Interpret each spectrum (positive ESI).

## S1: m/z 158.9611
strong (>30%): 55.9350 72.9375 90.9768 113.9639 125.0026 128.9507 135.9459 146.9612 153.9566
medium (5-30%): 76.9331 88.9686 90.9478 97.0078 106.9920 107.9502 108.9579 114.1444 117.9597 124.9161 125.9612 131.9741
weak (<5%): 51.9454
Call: Reads as inorganic or metal-containing ion. It comes off at 0.1 min.

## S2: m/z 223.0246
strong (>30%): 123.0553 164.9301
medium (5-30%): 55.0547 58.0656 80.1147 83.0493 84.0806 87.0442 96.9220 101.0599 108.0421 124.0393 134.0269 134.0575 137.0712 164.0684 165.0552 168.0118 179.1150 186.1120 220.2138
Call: Formula: undetermined. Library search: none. It comes off at 0.3 min.

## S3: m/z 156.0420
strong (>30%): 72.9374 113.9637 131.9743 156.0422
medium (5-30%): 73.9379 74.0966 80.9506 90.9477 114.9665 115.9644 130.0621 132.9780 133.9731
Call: Reads as inorganic or metal-containing ion. A better scan would help confirm this. It comes off at 0.1 min.

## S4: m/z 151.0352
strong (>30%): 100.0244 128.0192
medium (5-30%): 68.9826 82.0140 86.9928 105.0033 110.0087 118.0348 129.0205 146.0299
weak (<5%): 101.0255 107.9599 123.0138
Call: Reads as magnesium adduct ion (MgC5H7N2O2+). It comes off at 0.2 min.

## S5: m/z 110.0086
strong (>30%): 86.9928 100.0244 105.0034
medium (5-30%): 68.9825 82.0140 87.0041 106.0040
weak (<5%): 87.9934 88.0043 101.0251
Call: Reads as magnesium adduct ion (MgC3H4NO2+). It comes off at 0.2 min.

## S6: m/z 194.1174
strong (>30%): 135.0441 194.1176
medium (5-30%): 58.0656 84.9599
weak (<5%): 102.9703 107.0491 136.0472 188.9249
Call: [M]+ of C11H16NO2; best candidate, uncertain: (4-carboxyphenyl)methyl-trimethylazanium, C[N+](C)(C)Cc1ccc(C(=O)O)cc1. It comes off at 0.0 min.
Fragment ions: 194.1176 precursor | 135.0441 C8H7O2+ loss of C3H9N | 107.0491 C7H7O+ loss of C4H9NO | 58.0656 C3H8N+ loss of C8H8O2
Chance of each structure for C11H16NO2 [M]+: (4-carboxyphenyl)methyl-trimethylazanium, C[N+](C)(C)Cc1ccc(C(=O)O)cc1 0.57 | (3-carboxyphenyl)methyl-trimethylazanium, C[N+](C)(C)Cc1cccc(C(=O)O)c1 0.06 | not listed 0.37

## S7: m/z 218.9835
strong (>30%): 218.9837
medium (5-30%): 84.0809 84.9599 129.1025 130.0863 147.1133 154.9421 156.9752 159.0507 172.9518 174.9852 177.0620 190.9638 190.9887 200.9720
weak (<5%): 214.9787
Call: Best ion formula, uncertain: C7H4N2NaO3S+. The call may need more than this one scan. It comes off at 0.2 min.

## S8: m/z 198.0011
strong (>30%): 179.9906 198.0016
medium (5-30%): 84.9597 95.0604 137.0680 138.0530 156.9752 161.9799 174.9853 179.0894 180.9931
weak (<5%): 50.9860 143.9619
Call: C5H5NNaO6+; most likely C5H5NO6 as [M+Na]+. No structure assigned. It comes off at 0.2 min.
Fragment ions: 198.0016 precursor | 179.9906 C5H3NNaO5+ loss of H2O | 156.9752 C3H2NaO6+ loss of C2H3N
Chance of each structure for C5H5NO6 [M+Na]+: N=C(C(=O)O)C(C(=O)O)C(=O)O (in silico) 0.11 | O=C1NC(=O)C(O)(O)C(O)=C1O (in silico) 0.04 | not listed 0.85

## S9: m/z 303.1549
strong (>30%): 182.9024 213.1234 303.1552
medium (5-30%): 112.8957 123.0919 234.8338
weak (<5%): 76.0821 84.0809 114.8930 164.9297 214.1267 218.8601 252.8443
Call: Best ion formula, uncertain: C13H23N2O6+. A better scan would help confirm this. It comes off at 0.3 min.
Fragment ions: 303.1552 precursor | 213.1234 C10H17N2O3+ loss of C3H6O3 | 123.0919 C7H11N2+ loss of C6H12O6
Chance of each structure for C13H22N2O6 [M+H]+: Palythinol, COC1=C(NC(C)CO)CC(O)(CO)CC1=NCC(=O)O 0.10 | COC1=C(NCCO)CC(O)(CO)CC1=[N+](C)CC(=O)[O-] 0.04 | not listed 0.86

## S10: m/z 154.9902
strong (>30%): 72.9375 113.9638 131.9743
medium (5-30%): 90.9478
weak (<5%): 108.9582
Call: Reads as inorganic or metal-containing ion. It comes off at 0.0 min.

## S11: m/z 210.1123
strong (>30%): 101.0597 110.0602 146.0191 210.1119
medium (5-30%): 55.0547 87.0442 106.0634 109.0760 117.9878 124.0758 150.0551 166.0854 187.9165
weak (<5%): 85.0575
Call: C11H16NO3+; most likely C11H15NO3 as [M+H]+. No structure assigned. It comes off at 0.3 min.
Fragment ions: 210.1119 precursor | 166.0854 C9H12NO2+ loss of C2H4O | 150.0551 C8H8NO2+ loss of C3H8O | 124.0758 C7H10NO+ loss of C4H6O2 | 110.0602 C6H8NO+ loss of C5H8O2 | 101.0597 C5H9O2+ loss of C6H7NO | 87.0442 C4H7O2+ loss of C7H9NO | 55.0547 C4H7+ loss of C7H9NO3

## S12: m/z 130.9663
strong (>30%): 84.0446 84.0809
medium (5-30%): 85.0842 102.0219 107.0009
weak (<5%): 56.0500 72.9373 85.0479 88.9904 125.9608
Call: Reads as iron adduct ion (FeC2H5NO2+). A better scan would help confirm this. It comes off at 0.2 min.

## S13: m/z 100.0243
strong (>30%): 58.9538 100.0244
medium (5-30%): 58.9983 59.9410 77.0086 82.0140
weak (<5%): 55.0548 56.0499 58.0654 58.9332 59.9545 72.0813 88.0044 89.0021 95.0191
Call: Reads as magnesium adduct ion (MgC2H6NO2+). It comes off at 0.3 min.

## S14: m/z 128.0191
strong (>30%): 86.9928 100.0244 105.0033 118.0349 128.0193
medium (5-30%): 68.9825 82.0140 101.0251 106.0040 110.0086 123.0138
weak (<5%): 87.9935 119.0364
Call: Reads as magnesium adduct ion (MgC3H6NO3+). It comes off at 0.2 min.

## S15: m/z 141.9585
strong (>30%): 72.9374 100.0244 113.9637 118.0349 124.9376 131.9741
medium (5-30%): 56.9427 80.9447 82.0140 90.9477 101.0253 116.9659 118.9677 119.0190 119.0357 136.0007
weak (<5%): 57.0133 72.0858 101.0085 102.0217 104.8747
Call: Reads as inorganic or metal-containing ion. A better scan would help confirm this. It comes off at 0.2 min.

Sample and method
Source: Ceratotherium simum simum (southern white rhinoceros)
Instrument: Q Exactive
Study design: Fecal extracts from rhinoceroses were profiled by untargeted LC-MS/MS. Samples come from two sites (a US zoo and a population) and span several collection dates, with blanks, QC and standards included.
Run details: extract: methanol-water (1:1); method: C18 reverse phase, positive ESI, Q Exactive; sex: female; setting: zoo; latitude and longitude as deposited: 32.88 N, 117.23 W; material: feces; health: healthy
Title: SD Zoo - Rhino fecal samples 2019
